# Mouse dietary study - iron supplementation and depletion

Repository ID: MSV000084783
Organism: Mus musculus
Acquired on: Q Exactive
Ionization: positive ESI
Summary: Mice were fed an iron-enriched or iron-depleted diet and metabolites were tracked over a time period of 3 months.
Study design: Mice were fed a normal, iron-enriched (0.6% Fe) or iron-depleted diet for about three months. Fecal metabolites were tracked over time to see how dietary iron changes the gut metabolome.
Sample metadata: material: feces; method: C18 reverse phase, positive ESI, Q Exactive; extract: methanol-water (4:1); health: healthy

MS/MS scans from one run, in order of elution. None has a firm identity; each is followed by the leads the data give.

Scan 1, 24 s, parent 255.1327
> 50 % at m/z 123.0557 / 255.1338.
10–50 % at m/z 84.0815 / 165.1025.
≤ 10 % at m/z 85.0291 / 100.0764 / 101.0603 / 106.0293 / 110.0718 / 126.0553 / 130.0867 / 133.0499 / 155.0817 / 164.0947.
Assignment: Ion formula probably C10H20N2NaO4+. Another ion of the same compound would help confirm this.
Annotated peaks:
- 84.0815 C5H10N+ loss of C5H10NNaO4
- 123.0557 C6H7N2O+ loss of C4H13NaO3
- 126.0553 C6H8NO2+ loss of C4H12NNaO2
- 130.0867 C6H12NO2+ loss of C4H8NNaO2
- 165.1025 C9H13N2O+ loss of CH7NaO3
- 255.1338 C10H20N2NaO4+ (precursor)

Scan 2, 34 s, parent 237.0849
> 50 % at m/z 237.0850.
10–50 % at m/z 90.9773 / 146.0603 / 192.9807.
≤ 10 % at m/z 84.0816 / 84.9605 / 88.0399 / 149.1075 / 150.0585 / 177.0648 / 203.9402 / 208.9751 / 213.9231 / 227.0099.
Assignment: Ion formula probably C9H14N2NaO4+. The call may need more than this one scan.

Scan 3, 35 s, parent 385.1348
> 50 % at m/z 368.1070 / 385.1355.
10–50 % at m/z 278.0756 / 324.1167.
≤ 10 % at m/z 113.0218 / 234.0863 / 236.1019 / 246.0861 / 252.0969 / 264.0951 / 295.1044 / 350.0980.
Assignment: Tentative formulas, best first: C13H22N4NaO8+ (96% of fragment height).
